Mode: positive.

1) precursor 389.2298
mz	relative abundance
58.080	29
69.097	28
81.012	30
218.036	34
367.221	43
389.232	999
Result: Best ion formula, uncertain: C21H34NaO5+. A better scan would help confirm this. Retention time: 188 s.

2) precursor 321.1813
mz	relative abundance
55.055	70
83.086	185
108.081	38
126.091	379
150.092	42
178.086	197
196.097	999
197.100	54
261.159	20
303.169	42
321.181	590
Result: Assigned ions: 196.097 C10H14NO3+, 126.091 C7H12NO+. Best ion formula, uncertain: C17H25N2O4+. (p = 0.81). Retention time: 189 s.

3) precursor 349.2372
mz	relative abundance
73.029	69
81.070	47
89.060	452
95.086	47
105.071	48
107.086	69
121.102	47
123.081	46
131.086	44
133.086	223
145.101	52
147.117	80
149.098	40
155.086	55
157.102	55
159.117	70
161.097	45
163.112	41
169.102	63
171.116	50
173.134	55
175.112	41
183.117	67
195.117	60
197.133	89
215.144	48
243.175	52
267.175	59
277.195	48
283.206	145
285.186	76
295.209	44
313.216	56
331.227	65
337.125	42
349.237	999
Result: Losses from the precursor: H2O to 331.227, 2 H2O to 313.216. Main product ions: 285.186 C19H25O2+, 283.206 C20H27O+, 147.117 C11H15+. Likely formula C21H32O4 ([M+H]+, ion C21H33O4+). Likely class: Steroids and steroid derivatives. (p = 0.85). Retention time: 189 s.
Structure candidates for C21H32O4 [M+H]+, most likely first: 5beta-dihydrocorticosterone, CC12CC(O)C3C(CCC4CC(=O)CCC43C)C1CCC2C(=O)CO, p=0.17; CC(=O)C1(O)CCC2C3CCC4CC(O)CCC4(C)C3C(=O)CC21C, p=0.08; CC(=O)C1CCC2C3CCC4CC(O)C(O)CC4(C)C3C(=O)CC12C, p=0.06; 17alpha,21-Dihydroxypregnenolone, CC12CCC(O)CC1=CCC1C2CCC2(C)C1CCC2(O)C(=O)CO, p=0.05; CC12CCC(=O)CC1CCC1C2C(=O)CC2(C)C1CCC2(O)CCO (in silico), p=0.03; not listed, p=0.61

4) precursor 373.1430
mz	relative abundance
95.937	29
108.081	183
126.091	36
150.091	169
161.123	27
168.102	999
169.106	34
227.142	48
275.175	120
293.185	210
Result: Fragments with one fitting formula: 150.091 C9H12NO+, 108.081 C7H10N+. Candidate ion formulas, none certain: C16H25N2O6S+ 0.28. Retention time: 190 s.

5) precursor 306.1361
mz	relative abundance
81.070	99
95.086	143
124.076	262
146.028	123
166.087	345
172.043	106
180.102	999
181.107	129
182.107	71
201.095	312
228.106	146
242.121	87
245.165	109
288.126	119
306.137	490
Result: Losses from the precursor: H2O to 288.126. Likely formula C13H23NO5S ([M+H]+, ion C13H24NO5S+). A better scan would help confirm this. (p = 0.85). Retention time: 190 s.

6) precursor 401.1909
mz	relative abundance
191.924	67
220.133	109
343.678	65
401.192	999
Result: Best ion formula, uncertain: C21H30NaO6+. A better scan would help confirm this. Retention time: 190 s.

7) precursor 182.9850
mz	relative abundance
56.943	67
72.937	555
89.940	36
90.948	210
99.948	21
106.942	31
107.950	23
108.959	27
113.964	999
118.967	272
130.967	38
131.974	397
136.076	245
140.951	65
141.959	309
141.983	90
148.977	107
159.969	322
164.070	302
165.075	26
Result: Reads as inorganic or metal-containing ion. (p = 0.80). Retention time: 191 s.

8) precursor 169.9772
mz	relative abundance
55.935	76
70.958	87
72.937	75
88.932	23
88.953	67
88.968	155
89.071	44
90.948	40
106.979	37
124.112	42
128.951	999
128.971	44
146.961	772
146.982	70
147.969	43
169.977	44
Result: Reads as inorganic or metal-containing ion. (p = 0.80). Retention time: 192 s.

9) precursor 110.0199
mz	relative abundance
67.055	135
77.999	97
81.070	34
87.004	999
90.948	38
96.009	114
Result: Probably not a sample metabolite as such: magnesium adduct ion, MgC2H4N3O+. A better scan would help confirm this. (p = 0.90). Retention time: 192 s.

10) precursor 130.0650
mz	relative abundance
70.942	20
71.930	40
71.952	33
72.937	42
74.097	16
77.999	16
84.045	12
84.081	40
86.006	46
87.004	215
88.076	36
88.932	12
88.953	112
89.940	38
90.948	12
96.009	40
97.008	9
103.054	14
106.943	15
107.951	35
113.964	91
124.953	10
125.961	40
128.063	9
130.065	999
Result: Best ion formula, uncertain: C9H8N+. This spectrum alone may not be enough to confirm it. Retention time: 193 s.

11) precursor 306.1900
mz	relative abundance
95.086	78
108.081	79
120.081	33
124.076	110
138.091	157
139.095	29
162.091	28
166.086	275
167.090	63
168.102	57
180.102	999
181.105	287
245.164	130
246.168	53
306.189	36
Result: Fragments with one fitting formula: 138.091 C8H12NO+, 124.076 C7H10NO+, 108.081 C7H10N+. Retention time: 195 s.

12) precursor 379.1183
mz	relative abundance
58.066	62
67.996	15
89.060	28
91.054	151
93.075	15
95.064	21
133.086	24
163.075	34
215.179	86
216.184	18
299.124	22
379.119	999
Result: Likely formula C17H24O6S ([M+Na]+, ion C17H24NaO6S+). This ion alone may not settle the call. (p = 0.89). Retention time: 196 s.

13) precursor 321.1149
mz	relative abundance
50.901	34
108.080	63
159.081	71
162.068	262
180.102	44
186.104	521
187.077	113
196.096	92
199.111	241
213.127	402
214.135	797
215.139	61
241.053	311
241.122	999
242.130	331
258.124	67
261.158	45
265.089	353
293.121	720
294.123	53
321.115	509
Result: Losses from the precursor: CO to 293.121. Candidate ion formulas, none certain: C17H21O4S+ 0.56. Top candidate: [M+H]+ of C17H20O4S. Assuming C17H21O4S+: peaks explained: 293.121 C16H21O3S+, 265.089 C14H17O3S+, 241.122 C16H17O2+, 213.127 C15H17O+. Retention time: 196 s.

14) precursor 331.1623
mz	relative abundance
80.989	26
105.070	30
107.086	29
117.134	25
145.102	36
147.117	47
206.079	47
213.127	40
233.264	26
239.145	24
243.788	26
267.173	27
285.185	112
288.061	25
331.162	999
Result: Best ion formula, uncertain: C16H24N2NaO4+. A better scan would help confirm this. Retention time: 198 s.

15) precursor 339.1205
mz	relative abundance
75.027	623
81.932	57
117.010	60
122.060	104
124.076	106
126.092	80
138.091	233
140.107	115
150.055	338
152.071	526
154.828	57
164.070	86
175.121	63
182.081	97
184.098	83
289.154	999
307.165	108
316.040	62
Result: Fragments with one fitting formula: 152.071 C8H10NO2+, 138.091 C8H12NO+, 124.076 C7H10NO+. Retention time: 198 s.

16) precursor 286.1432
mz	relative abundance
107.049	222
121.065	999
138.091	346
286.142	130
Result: Assigned ions: 138.091 C8H12NO+, 121.065 C8H9O+, 107.049 C7H7O+. [M+H]+ of C17H19NO3, probably 3-(4-hydroxyphenyl)-N-[2-(4-hydroxyphenyl)ethyl]propanamide, O=C(CCc1ccc(O)cc1)NCCc1ccc(O)cc1. Likely class: Phenols. (p = 0.72). Retention time: 198 s.
Structure candidates for C17H19NO3 [M+H]+, most likely first: 3-(4-hydroxyphenyl)-N-[2-(4-hydroxyphenyl)ethyl]propanamide, O=C(CCc1ccc(O)cc1)NCCc1ccc(O)cc1, p=0.72; not listed, p=0.28

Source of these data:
Species: Rattus norvegicus
MS platform: Q Exactive
Preparation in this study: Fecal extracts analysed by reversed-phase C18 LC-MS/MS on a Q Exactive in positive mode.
Material: feces
Treatment: control diet
Setting: normal light-dark cycle
Dataset: ONR Primary - Rat - fecal
Keywords: ONR, Stool, metabolomics, sleep, GNPS
